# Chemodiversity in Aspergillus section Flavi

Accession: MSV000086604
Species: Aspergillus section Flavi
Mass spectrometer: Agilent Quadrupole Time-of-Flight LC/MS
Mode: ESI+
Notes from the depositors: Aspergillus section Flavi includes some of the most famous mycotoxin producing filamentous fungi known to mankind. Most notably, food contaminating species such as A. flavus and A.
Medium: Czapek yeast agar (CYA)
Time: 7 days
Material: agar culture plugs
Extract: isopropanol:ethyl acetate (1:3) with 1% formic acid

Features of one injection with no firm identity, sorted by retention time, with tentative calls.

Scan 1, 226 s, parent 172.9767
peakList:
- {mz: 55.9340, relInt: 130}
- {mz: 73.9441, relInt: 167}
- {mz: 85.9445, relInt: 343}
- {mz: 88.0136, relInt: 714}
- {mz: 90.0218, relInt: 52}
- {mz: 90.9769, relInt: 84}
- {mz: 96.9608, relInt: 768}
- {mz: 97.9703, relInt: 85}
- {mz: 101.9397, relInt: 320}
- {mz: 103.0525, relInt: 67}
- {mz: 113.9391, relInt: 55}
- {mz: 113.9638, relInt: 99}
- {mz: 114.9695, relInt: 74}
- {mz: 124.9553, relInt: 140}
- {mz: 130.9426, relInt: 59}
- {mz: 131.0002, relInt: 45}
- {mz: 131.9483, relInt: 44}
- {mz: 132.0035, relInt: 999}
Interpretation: Reads as inorganic or metal-containing ion.

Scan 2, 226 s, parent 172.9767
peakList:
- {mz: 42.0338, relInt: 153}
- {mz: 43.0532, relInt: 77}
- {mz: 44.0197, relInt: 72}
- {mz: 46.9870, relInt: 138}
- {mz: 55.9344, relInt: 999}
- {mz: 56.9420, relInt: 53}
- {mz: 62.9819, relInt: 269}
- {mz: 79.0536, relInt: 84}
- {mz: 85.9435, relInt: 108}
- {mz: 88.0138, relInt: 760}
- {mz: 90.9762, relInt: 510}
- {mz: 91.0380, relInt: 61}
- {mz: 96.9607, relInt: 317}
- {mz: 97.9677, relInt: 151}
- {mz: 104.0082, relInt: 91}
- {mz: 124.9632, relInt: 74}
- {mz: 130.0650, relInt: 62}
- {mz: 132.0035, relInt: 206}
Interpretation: Reads as inorganic or metal-containing ion.

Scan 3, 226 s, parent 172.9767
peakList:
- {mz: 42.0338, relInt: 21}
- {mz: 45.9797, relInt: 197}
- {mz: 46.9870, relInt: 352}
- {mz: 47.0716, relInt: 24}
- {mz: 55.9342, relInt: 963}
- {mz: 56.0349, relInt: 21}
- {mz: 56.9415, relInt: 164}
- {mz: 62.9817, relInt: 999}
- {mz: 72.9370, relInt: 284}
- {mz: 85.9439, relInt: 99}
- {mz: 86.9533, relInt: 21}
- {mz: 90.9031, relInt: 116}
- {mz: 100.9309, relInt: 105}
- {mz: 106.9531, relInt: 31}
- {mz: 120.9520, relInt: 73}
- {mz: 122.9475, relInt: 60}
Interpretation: Reads as inorganic or metal-containing ion.

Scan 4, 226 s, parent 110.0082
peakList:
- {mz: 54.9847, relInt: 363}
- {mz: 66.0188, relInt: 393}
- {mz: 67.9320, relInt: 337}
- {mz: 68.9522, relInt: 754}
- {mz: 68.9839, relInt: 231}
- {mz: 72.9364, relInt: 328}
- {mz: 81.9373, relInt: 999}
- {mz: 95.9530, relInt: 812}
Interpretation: Reads as inorganic or metal-containing ion.

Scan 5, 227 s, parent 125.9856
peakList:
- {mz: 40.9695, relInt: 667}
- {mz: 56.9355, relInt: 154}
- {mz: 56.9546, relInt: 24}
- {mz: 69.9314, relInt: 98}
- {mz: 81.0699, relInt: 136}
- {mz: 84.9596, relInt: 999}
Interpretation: Reads as inorganic or metal-containing ion.

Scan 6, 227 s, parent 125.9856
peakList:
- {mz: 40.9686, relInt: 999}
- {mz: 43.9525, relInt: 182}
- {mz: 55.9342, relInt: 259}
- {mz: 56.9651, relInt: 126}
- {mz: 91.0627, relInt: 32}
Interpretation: Reads as inorganic or metal-containing ion.

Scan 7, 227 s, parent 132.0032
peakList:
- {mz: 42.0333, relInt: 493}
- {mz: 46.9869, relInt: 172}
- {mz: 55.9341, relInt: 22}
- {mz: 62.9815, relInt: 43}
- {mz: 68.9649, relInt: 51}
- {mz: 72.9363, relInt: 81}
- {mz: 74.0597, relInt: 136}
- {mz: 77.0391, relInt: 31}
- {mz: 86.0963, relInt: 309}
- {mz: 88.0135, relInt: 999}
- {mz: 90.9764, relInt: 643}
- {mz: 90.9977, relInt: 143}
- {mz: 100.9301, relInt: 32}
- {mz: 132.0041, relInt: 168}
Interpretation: Likely salt cluster ion: C3H4NO2Na2+. A better scan would help confirm this.

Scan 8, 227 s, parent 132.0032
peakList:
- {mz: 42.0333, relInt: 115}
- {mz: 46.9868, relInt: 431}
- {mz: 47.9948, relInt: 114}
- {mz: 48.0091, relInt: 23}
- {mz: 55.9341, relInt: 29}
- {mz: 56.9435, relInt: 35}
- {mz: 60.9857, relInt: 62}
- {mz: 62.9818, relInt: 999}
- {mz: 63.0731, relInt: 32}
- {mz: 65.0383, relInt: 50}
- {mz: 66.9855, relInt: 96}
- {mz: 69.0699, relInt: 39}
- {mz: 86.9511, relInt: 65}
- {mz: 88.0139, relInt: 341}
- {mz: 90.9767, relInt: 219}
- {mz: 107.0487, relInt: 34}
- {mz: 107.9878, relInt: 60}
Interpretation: Reads as inorganic or metal-containing ion.

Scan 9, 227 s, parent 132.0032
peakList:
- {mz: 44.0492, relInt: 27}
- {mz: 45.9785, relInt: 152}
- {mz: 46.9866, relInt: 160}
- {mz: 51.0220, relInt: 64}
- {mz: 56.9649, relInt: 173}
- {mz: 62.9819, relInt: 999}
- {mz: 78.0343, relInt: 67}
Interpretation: Reads as inorganic or metal-containing ion.

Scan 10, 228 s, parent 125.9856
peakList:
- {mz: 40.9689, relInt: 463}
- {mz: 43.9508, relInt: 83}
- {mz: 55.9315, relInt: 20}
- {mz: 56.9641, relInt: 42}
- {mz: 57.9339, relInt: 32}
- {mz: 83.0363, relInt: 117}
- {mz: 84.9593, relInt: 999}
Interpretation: Reads as inorganic or metal-containing ion.

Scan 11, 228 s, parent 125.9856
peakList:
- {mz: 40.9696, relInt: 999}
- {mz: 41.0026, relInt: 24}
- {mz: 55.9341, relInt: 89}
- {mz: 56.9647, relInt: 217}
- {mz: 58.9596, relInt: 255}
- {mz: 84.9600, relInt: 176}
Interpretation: Reads as inorganic or metal-containing ion.

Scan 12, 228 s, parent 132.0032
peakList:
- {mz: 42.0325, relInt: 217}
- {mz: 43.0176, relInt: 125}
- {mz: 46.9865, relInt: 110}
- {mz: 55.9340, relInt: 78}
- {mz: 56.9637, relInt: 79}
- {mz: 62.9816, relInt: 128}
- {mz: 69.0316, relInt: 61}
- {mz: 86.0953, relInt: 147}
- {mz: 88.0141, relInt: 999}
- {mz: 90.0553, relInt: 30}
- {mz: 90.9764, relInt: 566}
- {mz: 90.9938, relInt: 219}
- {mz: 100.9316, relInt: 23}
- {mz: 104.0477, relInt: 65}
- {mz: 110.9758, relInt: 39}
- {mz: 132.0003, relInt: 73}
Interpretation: Likely salt cluster ion: C3H4NO2Na2+. A better scan would help confirm this.

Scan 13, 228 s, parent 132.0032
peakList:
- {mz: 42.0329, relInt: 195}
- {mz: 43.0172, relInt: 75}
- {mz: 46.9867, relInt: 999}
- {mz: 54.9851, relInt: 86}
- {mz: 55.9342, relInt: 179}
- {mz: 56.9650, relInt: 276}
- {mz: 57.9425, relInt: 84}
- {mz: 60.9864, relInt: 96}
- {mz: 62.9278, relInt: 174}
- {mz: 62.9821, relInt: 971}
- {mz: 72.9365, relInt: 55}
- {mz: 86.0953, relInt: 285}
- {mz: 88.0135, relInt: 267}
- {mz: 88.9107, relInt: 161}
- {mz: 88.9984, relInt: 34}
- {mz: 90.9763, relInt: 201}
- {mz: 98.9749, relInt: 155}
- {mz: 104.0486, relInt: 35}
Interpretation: Reads as inorganic or metal-containing ion.

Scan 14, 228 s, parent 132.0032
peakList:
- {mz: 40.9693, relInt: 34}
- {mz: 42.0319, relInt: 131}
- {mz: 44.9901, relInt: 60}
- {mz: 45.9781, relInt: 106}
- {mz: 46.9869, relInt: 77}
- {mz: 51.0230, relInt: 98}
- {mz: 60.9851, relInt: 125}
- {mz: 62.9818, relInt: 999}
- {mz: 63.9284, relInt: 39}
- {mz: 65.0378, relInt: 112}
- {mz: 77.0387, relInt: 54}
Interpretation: Reads as inorganic or metal-containing ion.

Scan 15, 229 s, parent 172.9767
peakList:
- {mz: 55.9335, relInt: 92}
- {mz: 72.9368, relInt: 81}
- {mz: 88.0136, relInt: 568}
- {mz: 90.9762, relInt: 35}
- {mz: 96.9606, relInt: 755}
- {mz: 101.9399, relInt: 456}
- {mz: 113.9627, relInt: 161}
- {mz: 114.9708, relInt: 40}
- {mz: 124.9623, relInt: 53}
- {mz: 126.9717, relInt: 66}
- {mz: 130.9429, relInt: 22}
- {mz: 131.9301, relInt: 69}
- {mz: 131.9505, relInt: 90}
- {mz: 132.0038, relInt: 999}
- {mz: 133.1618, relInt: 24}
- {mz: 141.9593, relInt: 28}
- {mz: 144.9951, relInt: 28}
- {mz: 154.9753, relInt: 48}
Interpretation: Reads as inorganic or metal-containing ion.
